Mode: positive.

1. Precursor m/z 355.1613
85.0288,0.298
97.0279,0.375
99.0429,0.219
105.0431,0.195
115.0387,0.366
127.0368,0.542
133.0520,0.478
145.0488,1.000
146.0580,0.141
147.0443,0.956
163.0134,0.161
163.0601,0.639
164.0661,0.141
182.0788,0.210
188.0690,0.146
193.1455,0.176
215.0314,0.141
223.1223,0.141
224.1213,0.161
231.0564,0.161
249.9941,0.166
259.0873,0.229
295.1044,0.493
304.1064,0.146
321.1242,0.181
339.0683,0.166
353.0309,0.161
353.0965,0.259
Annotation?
Likely formula C14H26O10 ([M+H]+, ion C14H27O10+). It comes off at 1.3 min.

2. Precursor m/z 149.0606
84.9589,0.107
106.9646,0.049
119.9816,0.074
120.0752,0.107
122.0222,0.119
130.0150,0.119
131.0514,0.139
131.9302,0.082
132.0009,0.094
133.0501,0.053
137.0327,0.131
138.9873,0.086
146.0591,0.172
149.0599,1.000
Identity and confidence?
Ion formula probably C9H9O2+. A better scan would help confirm this. It comes off at 0.8 min.

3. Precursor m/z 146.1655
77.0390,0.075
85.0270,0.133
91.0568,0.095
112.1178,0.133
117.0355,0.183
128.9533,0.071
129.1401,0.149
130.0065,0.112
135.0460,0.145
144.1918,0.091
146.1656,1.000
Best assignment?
Ion formula probably C7H20N3+. It comes off at 1.4 min.

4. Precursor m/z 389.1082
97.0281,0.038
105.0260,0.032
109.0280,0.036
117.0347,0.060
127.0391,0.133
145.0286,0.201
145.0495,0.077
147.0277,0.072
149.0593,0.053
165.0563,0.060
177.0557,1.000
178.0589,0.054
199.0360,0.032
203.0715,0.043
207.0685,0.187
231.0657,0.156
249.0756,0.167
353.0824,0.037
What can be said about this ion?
Ion formula probably C16H21O11+. It comes off at 1.5 min.
Annotated peaks: m/z 117.0347 C8H5O+ | m/z 127.0391 C6H7O3+ | m/z 145.0286 C9H5O2+ | m/z 145.0495 C6H9O4+ | m/z 149.0593 C9H9O2+ | m/z 177.0557 C10H9O3+ | m/z 203.0715 C12H11O3+ | m/z 231.0657 C13H11O4+ | m/z 249.0756 C13H13O5+

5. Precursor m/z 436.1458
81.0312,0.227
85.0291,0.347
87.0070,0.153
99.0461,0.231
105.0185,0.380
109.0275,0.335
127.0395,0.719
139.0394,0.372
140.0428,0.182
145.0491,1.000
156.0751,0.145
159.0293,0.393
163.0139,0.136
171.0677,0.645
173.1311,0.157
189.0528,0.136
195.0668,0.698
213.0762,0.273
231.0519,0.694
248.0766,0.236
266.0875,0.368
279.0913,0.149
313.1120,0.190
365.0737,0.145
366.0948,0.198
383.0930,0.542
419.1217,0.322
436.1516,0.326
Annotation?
Ion formula probably C17H26NO12+. It comes off at 1.5 min.
Annotated peaks: m/z 85.0291 C4H5O2+ | m/z 105.0185 C3H5O4+ | m/z 127.0395 C6H7O3+ | m/z 139.0394 C7H7O3+ | m/z 145.0491 C6H9O4+ | m/z 159.0293 C6H7O5+ | m/z 171.0677 C11H9NO+• | m/z 195.0668 C10H11O4+ | m/z 213.0762 C10H13O5+ | m/z 231.0519 C9H11O7+ | m/z 248.0766 C9H14NO7+ | m/z 266.0875 C9H16NO8+ | m/z 365.0737 C13H17O12+ (C4H9N lost) | m/z 366.0948 C17H18O9+• | m/z 419.1217 C17H23O12+ (NH3 lost) | m/z 436.1516 precursor

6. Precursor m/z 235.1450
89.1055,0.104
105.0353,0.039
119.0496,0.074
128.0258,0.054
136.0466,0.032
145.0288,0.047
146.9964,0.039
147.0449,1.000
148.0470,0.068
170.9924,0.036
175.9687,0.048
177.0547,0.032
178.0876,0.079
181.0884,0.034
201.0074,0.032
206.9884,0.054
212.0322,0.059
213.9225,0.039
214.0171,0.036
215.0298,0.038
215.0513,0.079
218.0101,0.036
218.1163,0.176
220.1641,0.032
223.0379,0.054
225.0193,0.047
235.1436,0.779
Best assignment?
Ion formula C13H19N2O2+; adduct and structure open. A better scan would help confirm this. It comes off at 1.5 min.
Chance of each structure for C13H18N2O2 [M+H]+: Coumaroyl putrescin, NCCCCNC(=O)C=Cc1ccc(O)cc1 0.13 | N-(4-aminobutyl)-3-(3-hydroxyphenyl)prop-2-enamide, NCCCCNC(=O)C=Cc1cccc(O)c1 0.04 | none of these 0.83
Annotated peaks: m/z 119.0496 C8H7O+ | m/z 147.0449 C9H7O2+ (C4H12N2 lost) | m/z 178.0876 C10H12NO2+ (C3H7N lost) | m/z 235.1436 precursor

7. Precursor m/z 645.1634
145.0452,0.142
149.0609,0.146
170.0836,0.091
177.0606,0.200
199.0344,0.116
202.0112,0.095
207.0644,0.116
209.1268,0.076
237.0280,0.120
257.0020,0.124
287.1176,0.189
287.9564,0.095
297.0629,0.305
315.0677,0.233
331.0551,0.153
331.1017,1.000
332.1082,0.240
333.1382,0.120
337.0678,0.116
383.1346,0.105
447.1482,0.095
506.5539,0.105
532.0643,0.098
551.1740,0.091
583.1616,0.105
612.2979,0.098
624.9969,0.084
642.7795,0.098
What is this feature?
Ion formula probably C25H34NaO18+. A better scan would help confirm this. It comes off at 1.5 min.
Annotated peaks: m/z 149.0609 C9H9O2+ | m/z 207.0644 C9H12NaO4+ | m/z 297.0629 C13H13O8+ | m/z 315.0677 C20H11O4+ | m/z 447.1482 C17H28NaO12+

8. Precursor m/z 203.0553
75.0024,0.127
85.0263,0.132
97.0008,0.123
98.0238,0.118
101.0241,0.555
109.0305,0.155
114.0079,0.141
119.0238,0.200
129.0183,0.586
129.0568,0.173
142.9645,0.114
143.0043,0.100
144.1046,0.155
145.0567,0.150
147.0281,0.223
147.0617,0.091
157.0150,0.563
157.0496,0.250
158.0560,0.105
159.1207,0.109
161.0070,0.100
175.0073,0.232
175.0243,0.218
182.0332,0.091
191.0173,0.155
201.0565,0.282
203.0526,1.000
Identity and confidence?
Losses from the precursor: C2H4 to 175.0243, CH2O2 to 157.0496. By mass alone: 101.0241 C4H5O3+, 98.0238 C4H4NO2+. It comes off at 0.4 min.

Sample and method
Organism or sample type: Citrus sinensis
Acquired on: maXis 4G
Preparation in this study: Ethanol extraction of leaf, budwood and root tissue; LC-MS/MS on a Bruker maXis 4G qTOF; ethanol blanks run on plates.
This injection: disease rating: 4; extract: ethanol; setting: orchard grove; material: Budwood; strain: Ruby Red scion; health: Sick; genotype: rootstock 897 (Cleo x Flying Dragon Trifoliate)
Study: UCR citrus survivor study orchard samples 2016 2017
